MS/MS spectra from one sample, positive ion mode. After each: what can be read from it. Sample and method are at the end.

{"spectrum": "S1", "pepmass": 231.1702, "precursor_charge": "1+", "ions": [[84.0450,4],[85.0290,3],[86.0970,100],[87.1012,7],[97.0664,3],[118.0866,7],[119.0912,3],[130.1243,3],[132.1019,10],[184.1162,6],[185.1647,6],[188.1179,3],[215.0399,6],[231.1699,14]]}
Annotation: C11H23N2O3+; most likely C11H22N2O3 as [M+H]+. No structure assigned. Likely class: Carboxylic acids and derivatives. A better scan would help confirm this. Retention 57 s.
Annotated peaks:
  84.0450 C4H6NO+
  86.0970 C5H12N+
  118.0866 C5H12NO2+
  132.1019 C6H14NO2+
  185.1647 C10H21N2O+
  231.1699 C11H23N2O3+ precursor

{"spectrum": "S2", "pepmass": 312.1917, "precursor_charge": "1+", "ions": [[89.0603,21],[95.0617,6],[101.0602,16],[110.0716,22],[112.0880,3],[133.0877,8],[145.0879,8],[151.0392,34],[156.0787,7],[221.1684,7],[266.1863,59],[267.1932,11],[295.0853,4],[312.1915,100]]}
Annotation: C15H26N3O4+; most likely C15H25N3O4 as [M+H]+. No structure assigned. Likely class: Carboxylic acids and derivatives. Retention 72 s.
Ranked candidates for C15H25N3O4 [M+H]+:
  CCCCCC1OC(O)CC1n1cnc(CC(N)C(=O)O)c1, p=9%
  O=C(CCCCCCCCO)NC(Cc1cnc[nH]1)C(=O)O (in silico), p=6%
  something else, p=85%
Annotated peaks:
  101.0602 C5H9O2+
  110.0716 C5H8N3+
  145.0879 C10H11N+•
  151.0392 C8H7O3+
  266.1863 C14H24N3O2+
  312.1915 C15H26N3O4+ precursor

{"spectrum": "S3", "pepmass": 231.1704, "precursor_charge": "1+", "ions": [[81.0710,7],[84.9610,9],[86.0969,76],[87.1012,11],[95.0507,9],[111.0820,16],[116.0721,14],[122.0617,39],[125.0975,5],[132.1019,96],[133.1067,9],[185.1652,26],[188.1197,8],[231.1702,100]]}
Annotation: C11H23N2O3+; most likely C11H22N2O3 as [M+H]+. No structure assigned. A better scan would help confirm this. Retention 71 s.
Ranked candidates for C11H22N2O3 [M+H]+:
  2-(5-aminopentanoylamino)-4-methylpentanoic acid, CC(C)CC(NC(=O)CCCCN)C(=O)O, p=18%
  Valylleucine, CC(C)CC(NC(=O)C(N)C(C)C)C(=O)O, p=9%
  something else, p=73%
Annotated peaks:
  86.0969 C5H12N+
  132.1019 C6H14NO2+
  185.1652 C10H21N2O+
  231.1702 C11H23N2O3+ precursor

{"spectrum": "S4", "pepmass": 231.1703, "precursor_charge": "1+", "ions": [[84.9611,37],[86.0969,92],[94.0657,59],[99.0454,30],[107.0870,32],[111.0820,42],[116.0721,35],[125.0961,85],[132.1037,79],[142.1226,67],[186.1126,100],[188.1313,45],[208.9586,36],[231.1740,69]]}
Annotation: C11H23N2O3+; most likely C11H22N2O3 as [M+H]+. No structure assigned. Retention 77 s.

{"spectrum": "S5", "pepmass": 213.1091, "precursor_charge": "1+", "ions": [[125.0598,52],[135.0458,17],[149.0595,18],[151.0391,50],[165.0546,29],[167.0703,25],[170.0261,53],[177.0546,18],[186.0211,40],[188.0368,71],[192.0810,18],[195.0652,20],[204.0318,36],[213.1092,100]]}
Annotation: Ion formula probably C9H18NaO4+. Some main peaks are unassigned, so the spectrum may be mixed. Retention 64 s.

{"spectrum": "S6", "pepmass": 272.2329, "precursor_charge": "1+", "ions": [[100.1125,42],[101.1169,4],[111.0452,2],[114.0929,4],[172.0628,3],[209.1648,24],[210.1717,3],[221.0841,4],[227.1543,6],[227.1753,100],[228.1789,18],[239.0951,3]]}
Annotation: Neutral losses: C2H7N to 227.1753. Low-mass fragments fit 100.1125 C6H14N+. Tentative formulas, best first: C14H30N3O2+ 0.21. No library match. Retention 75 s.

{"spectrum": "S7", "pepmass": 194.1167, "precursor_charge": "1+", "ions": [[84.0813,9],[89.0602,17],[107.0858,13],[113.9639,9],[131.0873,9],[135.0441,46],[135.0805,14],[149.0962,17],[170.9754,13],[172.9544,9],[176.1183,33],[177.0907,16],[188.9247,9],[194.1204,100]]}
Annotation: Neutral losses: NH3 to 177.0907, CH3NO to 149.0962, C3H9N to 135.0441. Low-mass fragments fit 149.0962 C10H13O+, 135.0805 C9H11O+, 107.0858 C8H11+, 89.0602 C4H9O2+, 84.0813 C5H10N+. Formula: undetermined. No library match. Retention 76 s.

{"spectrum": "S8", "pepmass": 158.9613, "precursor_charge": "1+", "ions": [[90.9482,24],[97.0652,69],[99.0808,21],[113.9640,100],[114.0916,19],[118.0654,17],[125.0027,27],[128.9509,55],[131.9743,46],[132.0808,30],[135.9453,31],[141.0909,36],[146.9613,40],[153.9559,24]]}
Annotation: Reads as iron adduct ion (FeC3H5NO3+). Retention 68 s.

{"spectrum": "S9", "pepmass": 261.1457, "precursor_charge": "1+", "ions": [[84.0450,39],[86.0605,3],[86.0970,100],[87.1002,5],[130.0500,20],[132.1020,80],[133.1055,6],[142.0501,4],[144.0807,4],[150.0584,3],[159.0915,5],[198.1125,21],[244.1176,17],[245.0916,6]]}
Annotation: Tentatively gamma-Glutamylleucine, CC(C)CC(NC(=O)CCC(N)C(=O)O)C(=O)O or a related isomer (C11H20N2O5, [M+H]+). Likely class: Carboxylic acids and derivatives. Retention 74 s.
Ranked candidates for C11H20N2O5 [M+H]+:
  gamma-Glutamylleucine, CC(C)CC(NC(=O)CCC(N)C(=O)O)C(=O)O, p=54%
  gamma-Glu-Ile, CCC(C)C(NC(=O)CCC(N)C(=O)O)C(=O)O, p=14%
  something else, p=32%
Annotated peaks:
  84.0450 C4H6NO+
  86.0970 C5H12N+
  130.0500 C5H8NO3+
  132.1020 C6H14NO2+
  144.0807 C10H10N+
  159.0915 C10H11N2+
  198.1125 C10H16NO3+
  244.1176 C11H18NO5+

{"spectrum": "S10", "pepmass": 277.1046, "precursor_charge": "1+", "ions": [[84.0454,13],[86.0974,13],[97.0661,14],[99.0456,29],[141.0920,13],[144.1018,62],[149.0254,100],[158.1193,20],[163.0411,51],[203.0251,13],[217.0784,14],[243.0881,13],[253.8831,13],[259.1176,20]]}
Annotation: Low-mass fragments fit 144.1018 C7H14NO2+. Formula: undetermined. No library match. Retention 57 s.

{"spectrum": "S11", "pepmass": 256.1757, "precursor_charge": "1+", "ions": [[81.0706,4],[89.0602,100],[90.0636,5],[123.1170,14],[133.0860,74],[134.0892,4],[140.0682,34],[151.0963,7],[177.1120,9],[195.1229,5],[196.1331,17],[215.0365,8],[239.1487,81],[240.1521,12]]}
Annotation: Likely pentaethylene glycol, OCCOCCOCCOCCOCCO (C10H22O6, [M+NH4]+). Likely class: Organooxygen compounds. Retention 61 s.
Ranked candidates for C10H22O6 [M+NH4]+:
  pentaethylene glycol, OCCOCCOCCOCCOCCO, p=81%
  something else, p=19%
Annotated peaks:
  89.0602 C4H9O2+
  123.1170 C9H15+
  133.0860 C6H13O3+
  151.0963 C6H15O4+
  177.1120 C8H17O4+
  195.1229 C8H19O5+
  239.1487 C10H23O6+

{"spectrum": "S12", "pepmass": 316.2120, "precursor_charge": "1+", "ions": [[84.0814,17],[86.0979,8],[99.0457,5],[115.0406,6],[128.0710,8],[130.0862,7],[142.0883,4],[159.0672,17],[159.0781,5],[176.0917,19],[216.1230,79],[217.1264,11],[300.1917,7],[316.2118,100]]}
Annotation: C16H30NO5+; most likely C16H29NO5 as [M+H]+. No structure assigned. A better scan would help confirm this. Retention 74 s.
Ranked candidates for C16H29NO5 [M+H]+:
  COC(=O)CCC(=O)OCCN1C(C)(C)CC(O)CC1(C)C, p=31%
  C=C(CC(=O)OC)OOCCN1C(C)(C)CC(O)CC1(C)C, p=20%
  something else, p=49%
Annotated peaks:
  84.0814 C5H10N+
  128.0710 C6H10NO2+
  130.0862 C6H12NO2+
  159.0672 C10H9NO+•
  176.0917 C7H14NO4+
  216.1230 C10H18NO4+
  316.2118 C16H30NO5+ precursor

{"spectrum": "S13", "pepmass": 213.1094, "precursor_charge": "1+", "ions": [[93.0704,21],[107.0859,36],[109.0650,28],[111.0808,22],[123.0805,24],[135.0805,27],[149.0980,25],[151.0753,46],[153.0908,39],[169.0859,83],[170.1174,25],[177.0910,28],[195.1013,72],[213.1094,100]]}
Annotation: Ion formula probably C9H18NaO4+. The call may need more than this one scan. Retention 77 s.

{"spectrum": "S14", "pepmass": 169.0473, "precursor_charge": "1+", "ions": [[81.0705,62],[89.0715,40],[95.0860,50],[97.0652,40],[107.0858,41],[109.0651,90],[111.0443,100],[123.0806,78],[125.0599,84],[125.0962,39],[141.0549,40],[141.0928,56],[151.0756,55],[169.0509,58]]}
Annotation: Low-mass fragments fit 97.0652 C6H9O+, 89.0715 C3H9N2O+. Formula: undetermined. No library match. Retention 58 s.

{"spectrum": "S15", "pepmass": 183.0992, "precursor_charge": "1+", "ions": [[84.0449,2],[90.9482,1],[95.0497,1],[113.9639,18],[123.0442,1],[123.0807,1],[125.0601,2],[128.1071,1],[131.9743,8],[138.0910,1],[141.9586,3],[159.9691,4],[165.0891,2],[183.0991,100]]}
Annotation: Ion formula probably C6H11N6O+. A better scan would help confirm this. Retention 62 s.

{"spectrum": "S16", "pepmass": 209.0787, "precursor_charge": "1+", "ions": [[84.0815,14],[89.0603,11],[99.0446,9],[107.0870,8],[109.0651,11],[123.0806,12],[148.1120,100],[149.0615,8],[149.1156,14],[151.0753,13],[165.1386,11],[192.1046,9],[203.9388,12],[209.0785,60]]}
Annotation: Low-mass fragments fit 123.0806 C8H11O+, 109.0651 C7H9O+, 99.0446 C5H7O2+, 89.0603 C4H9O2+. Formula: undetermined. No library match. Retention 68 s.

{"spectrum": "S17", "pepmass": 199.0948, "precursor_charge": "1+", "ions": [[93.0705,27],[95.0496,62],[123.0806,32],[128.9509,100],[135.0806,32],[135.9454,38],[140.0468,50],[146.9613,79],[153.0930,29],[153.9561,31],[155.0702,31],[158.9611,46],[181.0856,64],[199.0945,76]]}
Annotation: Neutral losses: H2O to 181.0856. Low-mass fragments fit 155.0702 C8H11O3+, 135.0806 C9H11O+, 123.0806 C8H11O+. Formula: undetermined. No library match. Retention 71 s.

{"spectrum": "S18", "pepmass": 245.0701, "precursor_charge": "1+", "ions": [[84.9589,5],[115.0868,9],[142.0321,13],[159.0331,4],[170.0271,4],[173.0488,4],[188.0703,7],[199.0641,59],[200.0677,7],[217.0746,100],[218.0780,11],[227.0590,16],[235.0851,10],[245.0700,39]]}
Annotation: Likely metal adduct ion. Retention 57 s.

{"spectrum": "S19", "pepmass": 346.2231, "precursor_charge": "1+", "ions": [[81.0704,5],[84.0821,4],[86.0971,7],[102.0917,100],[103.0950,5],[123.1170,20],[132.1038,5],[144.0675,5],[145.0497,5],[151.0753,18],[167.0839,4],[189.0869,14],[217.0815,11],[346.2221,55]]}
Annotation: C17H32NO6+; most likely C17H31NO6 as [M+H]+. No structure assigned. A better scan would help confirm this. Retention 62 s.
Ranked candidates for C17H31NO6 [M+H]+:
  CC1(C)CC(OC(=O)CCC(=O)OCCO)CC(C)(C)N1CCO (in silico), p=13%
  CC1(C)CC(OCCOC(=O)CCC(=O)O)CC(C)(C)N1CCO (in silico), p=4%
  something else, p=83%
Annotated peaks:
  81.0704 C6H9+
  86.0971 C5H12N+
  102.0917 C5H12NO+
  123.1170 C9H15+
  145.0497 C6H9O4+
  151.0753 C9H11O2+
  346.2221 C17H32NO6+ precursor

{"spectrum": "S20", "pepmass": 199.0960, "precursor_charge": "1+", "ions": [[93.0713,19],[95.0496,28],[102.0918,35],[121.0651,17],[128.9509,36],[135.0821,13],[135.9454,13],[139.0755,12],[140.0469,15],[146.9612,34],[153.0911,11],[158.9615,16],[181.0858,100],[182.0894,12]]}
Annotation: C10H15O4+; most likely C10H14O4 as [M+H]+. No structure assigned. A better scan would help confirm this. Retention 77 s.
Annotated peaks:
  95.0496 C6H7O+
  121.0651 C8H9O+
  139.0755 C8H11O2+
  140.0469 C7H8O3+•
  153.0911 C9H13O2+
  181.0858 C10H13O3+

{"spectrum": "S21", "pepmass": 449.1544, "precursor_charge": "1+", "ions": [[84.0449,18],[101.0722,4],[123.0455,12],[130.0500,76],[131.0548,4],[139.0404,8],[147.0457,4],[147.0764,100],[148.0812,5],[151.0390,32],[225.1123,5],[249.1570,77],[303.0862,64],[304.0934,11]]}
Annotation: C21H25N2O9+; most likely C21H24N2O9 as [M+H]+. No structure assigned. Retention 75 s.
Ranked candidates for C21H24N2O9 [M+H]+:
  NC(=O)CCC(NCc1c(O)cc(O)c2c1OC(c1ccc(O)c(O)c1)C(O)C2)C(=O)O (in silico), p=15%
  something else, p=85%
Annotated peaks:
  84.0449 C4H6NO+
  130.0500 C5H8NO3+
  147.0764 C5H11N2O3+
  151.0390 C8H7O3+
  225.1123 C12H17O4+
  303.0862 C16H15O6+
  304.0934 C16H16O6+•

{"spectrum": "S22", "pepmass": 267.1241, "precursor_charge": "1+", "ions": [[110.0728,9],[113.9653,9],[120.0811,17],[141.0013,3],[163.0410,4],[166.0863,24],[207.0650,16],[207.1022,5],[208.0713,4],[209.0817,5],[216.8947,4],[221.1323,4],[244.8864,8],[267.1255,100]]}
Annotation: Neutral losses: C2H4O2 to 207.1022. Low-mass fragments fit 120.0811 C8H10N+. Formula: undetermined. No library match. Retention 69 s.

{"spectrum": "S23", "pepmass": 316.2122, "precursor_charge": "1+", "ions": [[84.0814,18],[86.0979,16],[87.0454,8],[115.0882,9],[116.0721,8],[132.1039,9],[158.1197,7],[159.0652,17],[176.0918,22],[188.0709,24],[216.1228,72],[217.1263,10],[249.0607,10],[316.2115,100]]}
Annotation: C16H30NO5+; most likely C16H29NO5 as [M+H]+. No structure assigned. A better scan would help confirm this. Retention 69 s.
Ranked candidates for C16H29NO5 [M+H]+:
  COC(=O)CCC(=O)OCCN1C(C)(C)CC(O)CC1(C)C, p=31%
  C=C(CC(=O)OC)OOCCN1C(C)(C)CC(O)CC1(C)C, p=20%
  something else, p=49%
Annotated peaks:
  84.0814 C5H10N+
  159.0652 C7H11O4+
  176.0918 C7H14NO4+
  216.1228 C10H18NO4+
  316.2115 C16H30NO5+ precursor

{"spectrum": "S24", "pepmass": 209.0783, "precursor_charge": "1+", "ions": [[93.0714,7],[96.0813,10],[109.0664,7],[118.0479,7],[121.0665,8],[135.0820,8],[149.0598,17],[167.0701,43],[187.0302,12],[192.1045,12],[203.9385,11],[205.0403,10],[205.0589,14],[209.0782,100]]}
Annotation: Ion formula probably C9H14NaO4+. A better scan would help confirm this. Retention 55 s.

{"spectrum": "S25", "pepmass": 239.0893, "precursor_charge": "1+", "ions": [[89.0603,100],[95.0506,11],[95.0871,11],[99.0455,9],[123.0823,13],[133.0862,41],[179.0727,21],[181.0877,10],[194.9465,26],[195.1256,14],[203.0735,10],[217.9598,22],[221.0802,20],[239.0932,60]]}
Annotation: Neutral losses: H2O to 221.0802. Low-mass fragments fit 133.0862 C6H13O3+, 89.0603 C4H9O2+. Formula: undetermined. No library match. Retention 73 s.

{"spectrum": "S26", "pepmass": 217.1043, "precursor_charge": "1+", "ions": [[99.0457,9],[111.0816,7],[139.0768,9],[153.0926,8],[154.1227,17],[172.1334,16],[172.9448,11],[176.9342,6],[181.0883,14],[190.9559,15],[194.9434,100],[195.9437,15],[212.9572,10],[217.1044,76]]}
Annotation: Likely inorganic or metal-containing ion. A better scan would help confirm this. Retention 78 s.

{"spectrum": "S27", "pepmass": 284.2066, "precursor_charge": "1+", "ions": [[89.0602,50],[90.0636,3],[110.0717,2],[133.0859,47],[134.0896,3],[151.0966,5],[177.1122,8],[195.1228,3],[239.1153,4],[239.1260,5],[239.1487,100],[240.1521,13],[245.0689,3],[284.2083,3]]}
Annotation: Tentatively 3,6,9,12,15-Pentaoxaheptadecan-1-ol, CCOCCOCCOCCOCCOCCO (C12H26O6, [M+NH4]+). Likely class: Organooxygen compounds. Retention 55 s.
Ranked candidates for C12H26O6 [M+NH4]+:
  3,6,9,12,15-Pentaoxaheptadecan-1-ol, CCOCCOCCOCCOCCOCCO, p=54%
  something else, p=46%
Annotated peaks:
  89.0602 C4H9O2+
  133.0859 C6H13O3+
  151.0966 C6H15O4+
  239.1487 C10H23O6+
  284.2083 C12H30NO6+ precursor

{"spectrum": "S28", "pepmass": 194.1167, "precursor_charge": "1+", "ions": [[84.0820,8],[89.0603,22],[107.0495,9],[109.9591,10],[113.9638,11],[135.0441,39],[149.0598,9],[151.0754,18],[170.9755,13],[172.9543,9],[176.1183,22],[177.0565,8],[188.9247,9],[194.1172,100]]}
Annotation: The ion is C11H16NO2+. A better scan would help confirm this. Retention 64 s.

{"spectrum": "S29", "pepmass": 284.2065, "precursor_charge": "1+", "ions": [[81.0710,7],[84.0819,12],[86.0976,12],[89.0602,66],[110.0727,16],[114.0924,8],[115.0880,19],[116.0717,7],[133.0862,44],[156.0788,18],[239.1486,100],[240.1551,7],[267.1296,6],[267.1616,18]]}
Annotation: C12H30NO6+; most likely C12H26O6 as [M+NH4]+. No structure assigned. Likely class: Organooxygen compounds. A better scan would help confirm this. Retention 68 s.
Ranked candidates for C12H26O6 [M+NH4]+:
  3,6,9,12,15-Pentaoxaheptadecan-1-ol, CCOCCOCCOCCOCCOCCO, p=49%
  something else, p=51%
Annotated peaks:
  89.0602 C4H9O2+
  133.0862 C6H13O3+
  239.1486 C10H23O6+

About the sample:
Organism: Homo sapiens
Acquired on: Q Exactive
Preparation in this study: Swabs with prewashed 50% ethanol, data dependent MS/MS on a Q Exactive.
Material: skin or object surface swab
Extract: 50% ethanol swab
Title: MS Group 4 Person 4.1 through 4.4
